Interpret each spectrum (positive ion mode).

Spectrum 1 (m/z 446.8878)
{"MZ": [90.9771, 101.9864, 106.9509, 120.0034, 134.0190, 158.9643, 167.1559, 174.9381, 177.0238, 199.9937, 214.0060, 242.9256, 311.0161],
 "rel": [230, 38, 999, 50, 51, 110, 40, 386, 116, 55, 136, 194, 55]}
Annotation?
Likely inorganic or metal-containing ion. (p = 0.80). Retention 0.6 min.

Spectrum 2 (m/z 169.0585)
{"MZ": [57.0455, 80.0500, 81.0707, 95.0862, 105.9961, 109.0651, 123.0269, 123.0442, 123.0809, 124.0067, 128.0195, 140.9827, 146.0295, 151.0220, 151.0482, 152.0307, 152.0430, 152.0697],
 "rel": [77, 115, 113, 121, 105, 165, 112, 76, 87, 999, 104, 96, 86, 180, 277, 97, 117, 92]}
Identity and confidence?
Ion formula C5H10N2NaO3+; adduct and structure open. This scan alone may not settle the call. Some main peaks are unassigned, so the spectrum may be mixed. Retention 0.6 min.

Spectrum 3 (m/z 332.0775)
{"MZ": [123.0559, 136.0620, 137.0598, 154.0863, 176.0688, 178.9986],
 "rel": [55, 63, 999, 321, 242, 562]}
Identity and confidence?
Low-mass fragments fit 136.0620 C5H6N5+, 123.0559 C6H7N2O+. No formula scored well. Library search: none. Retention 0.7 min.

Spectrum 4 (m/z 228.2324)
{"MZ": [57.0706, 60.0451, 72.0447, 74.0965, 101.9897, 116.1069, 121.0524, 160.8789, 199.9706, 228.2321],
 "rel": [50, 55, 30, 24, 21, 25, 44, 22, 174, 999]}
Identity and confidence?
Ion formula C14H30NO+; adduct and structure open. This scan alone may not settle the call. Retention 0.7 min.

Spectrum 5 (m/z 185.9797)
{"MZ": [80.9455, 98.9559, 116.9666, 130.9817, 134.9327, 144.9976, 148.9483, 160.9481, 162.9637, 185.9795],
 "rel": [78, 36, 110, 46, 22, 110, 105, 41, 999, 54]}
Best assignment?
Likely inorganic or metal-containing ion. (p = 0.80). Retention 0.7 min.

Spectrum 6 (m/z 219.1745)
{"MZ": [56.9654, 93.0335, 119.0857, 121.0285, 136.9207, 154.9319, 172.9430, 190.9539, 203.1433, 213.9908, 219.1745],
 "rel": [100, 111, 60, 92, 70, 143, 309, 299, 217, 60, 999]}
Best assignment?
Ion formula C15H23O+; adduct and structure open. Retention 0.7 min.

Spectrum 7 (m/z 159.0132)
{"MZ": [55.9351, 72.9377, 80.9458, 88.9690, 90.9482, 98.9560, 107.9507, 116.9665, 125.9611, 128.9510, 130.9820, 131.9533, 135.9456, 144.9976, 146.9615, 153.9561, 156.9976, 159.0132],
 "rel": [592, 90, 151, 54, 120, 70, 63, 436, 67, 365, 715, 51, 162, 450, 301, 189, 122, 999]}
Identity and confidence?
Likely inorganic or metal-containing ion. (p = 0.80). Retention 0.8 min.

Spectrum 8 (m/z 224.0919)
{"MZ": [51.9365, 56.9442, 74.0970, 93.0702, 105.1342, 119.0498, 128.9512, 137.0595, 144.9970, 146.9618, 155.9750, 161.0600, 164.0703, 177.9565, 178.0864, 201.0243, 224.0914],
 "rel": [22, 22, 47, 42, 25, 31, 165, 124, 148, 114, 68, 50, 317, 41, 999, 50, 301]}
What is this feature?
Best ion formula, uncertain: C11H14NO4+. This spectrum alone may not be enough to confirm it. (p = 0.84). Retention 0.8 min.
Assigned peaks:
  224.0914 C11H14NO4+ precursor
  178.0864 C10H12NO2+ (loss of CH2O2)
  164.0703 C9H10NO2+ (loss of C2H4O2)
  161.0600 C10H9O2+ (loss of CH5NO2)
  137.0595 C8H9O2+ (loss of C3H5NO2)
  93.0702 C7H9+
Candidates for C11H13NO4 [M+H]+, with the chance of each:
  35% CC1(C(=O)O)NCCc2cc(O)c(O)cc21
  10% CC1NC(C(=O)O)Cc2cc(O)c(O)cc21
  55% something else

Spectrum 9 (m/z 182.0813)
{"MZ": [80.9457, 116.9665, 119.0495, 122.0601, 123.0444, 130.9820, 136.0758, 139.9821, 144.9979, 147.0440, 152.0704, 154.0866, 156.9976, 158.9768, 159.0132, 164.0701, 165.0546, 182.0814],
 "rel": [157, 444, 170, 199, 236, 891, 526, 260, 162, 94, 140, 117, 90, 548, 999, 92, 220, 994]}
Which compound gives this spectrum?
Ion formula C9H12NO3+; adduct and structure open. This scan alone may not settle the call. Some main peaks are unassigned, so the spectrum may be mixed. Retention 0.9 min.

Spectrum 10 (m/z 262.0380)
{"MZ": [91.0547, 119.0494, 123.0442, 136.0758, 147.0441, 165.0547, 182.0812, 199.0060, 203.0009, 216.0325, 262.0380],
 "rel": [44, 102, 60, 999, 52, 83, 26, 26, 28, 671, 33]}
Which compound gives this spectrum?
[M+H]+ of C9H11NO6S, probably tyrosine O-sulfate, NC(Cc1ccc(OS(=O)(=O)O)cc1)C(=O)O. (p = 0.77). Retention 0.9 min.
Assigned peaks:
  262.0380 C9H12NO6S+ precursor
  216.0325 C8H10NO4S+ (loss of CH2O2)
  165.0547 C9H9O3+ (loss of H3NO3S)
  136.0758 C8H10NO+ tyrosine immonium
  123.0442 C7H7O2+
  119.0494 C8H7O+
  91.0547 C7H7+ benzyl/tropylium
Candidates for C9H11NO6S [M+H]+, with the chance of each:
  77% tyrosine O-sulfate, NC(Cc1ccc(OS(=O)(=O)O)cc1)C(=O)O
  23% something else

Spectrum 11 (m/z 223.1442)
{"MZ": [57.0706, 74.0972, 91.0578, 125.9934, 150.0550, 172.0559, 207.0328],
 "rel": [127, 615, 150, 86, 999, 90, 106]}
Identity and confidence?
Best ion formula, uncertain: C12H19N2O2+. (p = 0.81). Retention 1.0 min.
Assigned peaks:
  150.0550 C8H8NO2+ (loss of C4H11N)
  74.0972 C4H12N+
  57.0706 C4H9+

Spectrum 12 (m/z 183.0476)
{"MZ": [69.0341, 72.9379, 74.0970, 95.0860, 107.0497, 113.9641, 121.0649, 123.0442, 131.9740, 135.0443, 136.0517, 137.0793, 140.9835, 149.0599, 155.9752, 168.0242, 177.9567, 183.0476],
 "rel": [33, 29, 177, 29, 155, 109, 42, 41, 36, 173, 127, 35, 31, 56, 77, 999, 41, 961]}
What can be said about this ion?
Best ion formula, uncertain: C9H11O2S+. This ion alone may not settle the call. (p = 0.79). Retention 1.0 min.
Assigned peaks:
  183.0476 C9H11O2S+ precursor
  168.0242 C8H8O2S+•
  149.0599 C9H9O2+ (loss of H2S)
  136.0517 C8H8O2+•
  135.0443 C8H7O2+ (loss of CH4S)
  123.0442 C7H7O2+ (loss of C2H4S)
  121.0649 C8H9O+ (loss of CH2OS)
  107.0497 C7H7O+ (loss of C2H4OS)

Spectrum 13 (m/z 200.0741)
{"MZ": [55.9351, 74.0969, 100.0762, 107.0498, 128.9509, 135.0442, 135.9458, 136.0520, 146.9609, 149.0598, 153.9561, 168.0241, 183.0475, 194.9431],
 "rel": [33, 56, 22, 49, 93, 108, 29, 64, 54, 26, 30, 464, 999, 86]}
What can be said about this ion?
Best ion formula, uncertain: C9H14NO2S+. (p = 0.81). Retention 1.1 min.
Assigned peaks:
  183.0475 C9H11O2S+ (loss of NH3)
  168.0241 C8H8O2S+•
  135.0442 C8H7O2+ (loss of CH7NS)
  107.0498 C7H7O+ (loss of C2H7NOS)

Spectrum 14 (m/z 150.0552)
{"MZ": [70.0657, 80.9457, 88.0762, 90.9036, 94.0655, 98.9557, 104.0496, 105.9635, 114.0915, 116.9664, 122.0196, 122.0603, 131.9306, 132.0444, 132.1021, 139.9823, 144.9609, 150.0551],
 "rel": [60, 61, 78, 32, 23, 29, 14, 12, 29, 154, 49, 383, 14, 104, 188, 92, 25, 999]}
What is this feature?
Ion formula C8H8NO2+; adduct and structure open. Retention 1.2 min.

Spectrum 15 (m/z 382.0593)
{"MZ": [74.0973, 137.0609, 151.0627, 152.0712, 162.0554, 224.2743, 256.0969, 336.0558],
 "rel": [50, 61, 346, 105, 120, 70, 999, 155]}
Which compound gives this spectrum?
Neutral losses: CH2O2 to 336.0558. Low-mass fragments fit 152.0712 C8H10NO2+. No formula scored well. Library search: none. Retention 1.3 min.

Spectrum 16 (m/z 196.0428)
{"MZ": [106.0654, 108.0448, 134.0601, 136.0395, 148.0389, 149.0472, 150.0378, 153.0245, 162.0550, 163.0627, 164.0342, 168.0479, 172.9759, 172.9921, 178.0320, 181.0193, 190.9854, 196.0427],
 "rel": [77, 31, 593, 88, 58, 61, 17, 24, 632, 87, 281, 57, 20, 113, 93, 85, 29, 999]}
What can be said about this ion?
Likely calcium adduct ion: CaC3H14N3O2S+. (p = 0.51). Retention 1.6 min.

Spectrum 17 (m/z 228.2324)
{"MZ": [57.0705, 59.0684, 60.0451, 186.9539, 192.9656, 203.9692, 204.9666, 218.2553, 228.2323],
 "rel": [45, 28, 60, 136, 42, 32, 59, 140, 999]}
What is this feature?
Best ion formula, uncertain: C14H30NO+. Retention 1.9 min.

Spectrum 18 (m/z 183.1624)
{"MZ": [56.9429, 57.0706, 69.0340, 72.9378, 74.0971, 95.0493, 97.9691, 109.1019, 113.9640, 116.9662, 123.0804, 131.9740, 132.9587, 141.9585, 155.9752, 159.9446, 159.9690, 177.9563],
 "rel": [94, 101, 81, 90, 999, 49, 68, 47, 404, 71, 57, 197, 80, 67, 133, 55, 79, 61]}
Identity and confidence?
Low-mass fragments fit 74.0971 C4H12N+. No formula scored well. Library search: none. Retention 2.0 min.

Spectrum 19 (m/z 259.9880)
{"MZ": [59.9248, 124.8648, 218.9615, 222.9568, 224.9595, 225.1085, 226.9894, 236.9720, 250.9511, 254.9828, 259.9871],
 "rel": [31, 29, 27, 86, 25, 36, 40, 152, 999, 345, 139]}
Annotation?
Likely inorganic or metal-containing ion. (p = 0.80). Retention 2.2 min.

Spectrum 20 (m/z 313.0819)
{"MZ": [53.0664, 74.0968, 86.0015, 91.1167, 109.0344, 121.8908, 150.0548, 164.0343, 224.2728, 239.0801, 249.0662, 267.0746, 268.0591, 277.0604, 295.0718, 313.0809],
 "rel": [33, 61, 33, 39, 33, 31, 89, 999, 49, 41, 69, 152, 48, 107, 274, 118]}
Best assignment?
Ion C16H13N2O5+, likely [M+H]+ of C16H12N2O5; structure open. (p = 0.81). Retention 2.2 min.
Assigned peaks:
  313.0809 C16H13N2O5+ precursor
  295.0718 C16H11N2O4+ (loss of H2O)
  249.0662 C15H9N2O2+ (loss of CH2O2 + H2O)
  164.0343 C8H6NO3+
  150.0548 C8H8NO2+

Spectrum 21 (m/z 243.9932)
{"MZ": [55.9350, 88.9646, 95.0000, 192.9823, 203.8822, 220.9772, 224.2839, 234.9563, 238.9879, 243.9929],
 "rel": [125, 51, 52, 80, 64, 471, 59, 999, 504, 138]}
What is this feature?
Likely inorganic or metal-containing ion. (p = 0.65). Retention 2.2 min.

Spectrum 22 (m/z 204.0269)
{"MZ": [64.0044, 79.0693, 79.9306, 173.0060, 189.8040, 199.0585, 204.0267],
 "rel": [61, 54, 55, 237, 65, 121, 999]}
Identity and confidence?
Ion formula C8H7NNaO4+; adduct and structure open. This ion alone may not settle the call. Retention 2.3 min.

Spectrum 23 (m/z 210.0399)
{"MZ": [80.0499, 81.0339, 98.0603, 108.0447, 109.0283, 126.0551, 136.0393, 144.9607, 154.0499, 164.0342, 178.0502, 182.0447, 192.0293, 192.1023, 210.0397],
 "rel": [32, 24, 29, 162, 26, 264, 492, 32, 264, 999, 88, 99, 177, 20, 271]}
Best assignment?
Ion C9H8NO5+, likely [M+H]+ of C9H7NO5; structure open. (p = 0.72). Retention 2.3 min.
Assigned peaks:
  210.0397 C9H8NO5+ precursor
  192.0293 C9H6NO4+ (loss of H2O)
  182.0447 C8H8NO4+ (loss of CO)
  164.0342 C8H6NO3+ (loss of CH2O2)
  154.0499 C7H8NO3+ (loss of C2O2)
  136.0393 C7H6NO2+ (loss of C2H2O3)
  126.0551 C6H8NO2+ (loss of C3O3)
  108.0447 C6H6NO+

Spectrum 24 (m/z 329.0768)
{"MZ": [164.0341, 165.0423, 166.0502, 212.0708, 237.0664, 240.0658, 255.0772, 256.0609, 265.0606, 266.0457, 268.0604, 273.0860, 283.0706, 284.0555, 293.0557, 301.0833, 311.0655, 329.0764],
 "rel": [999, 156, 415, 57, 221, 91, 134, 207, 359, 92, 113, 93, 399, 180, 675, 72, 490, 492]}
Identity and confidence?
Ion C16H13N2O6+, likely [M+H]+ of C16H12N2O6; structure open. (p = 0.75). Retention 2.3 min.
Assigned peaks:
  329.0764 C16H13N2O6+ precursor
  301.0833 C15H13N2O5+ (loss of CO)
  284.0555 C15H10NO5+ (loss of CH3NO)
  266.0457 C15H8NO4+ (loss of CH5NO2)
  256.0609 C14H10NO4+ (loss of C2H3NO2)
  255.0772 C14H11N2O3+ (loss of C2H2O3)
  240.0658 C14H10NO3+ (loss of C2H3NO3)
  237.0664 C14H9N2O2+ (loss of C2H4O4)
  212.0708 C13H10NO2+
  166.0502 C8H8NO3+
  165.0423 C8H7NO3+•
  164.0341 C8H6NO3+
Candidates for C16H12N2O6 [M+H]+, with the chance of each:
  13% Actinocin, Cc1c2oc3c(C)ccc(C(=O)O)c3nc-2c(C(=O)O)c(N)c1=O
  3% O=C1c2c(ccc(O)c2O)CN1N1Cc2ccc(O)c(O)c2C1=O
  84% something else

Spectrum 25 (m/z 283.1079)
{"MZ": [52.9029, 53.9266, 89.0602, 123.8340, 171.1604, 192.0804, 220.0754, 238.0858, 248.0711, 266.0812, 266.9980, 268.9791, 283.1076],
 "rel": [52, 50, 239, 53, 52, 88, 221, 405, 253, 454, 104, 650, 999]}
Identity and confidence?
Neutral losses: NH3 to 266.0812, H2O + NH3 to 248.0711. Low-mass fragments fit 89.0602 C4H9O2+. No formula scored well. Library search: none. Retention 2.5 min.

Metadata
Organism: Ulva
Instrument: Q Exactive HF
Preparation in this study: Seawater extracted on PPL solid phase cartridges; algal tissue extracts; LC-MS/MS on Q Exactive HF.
Material: algal tissue extract
Setting: kelp forest site 2
Data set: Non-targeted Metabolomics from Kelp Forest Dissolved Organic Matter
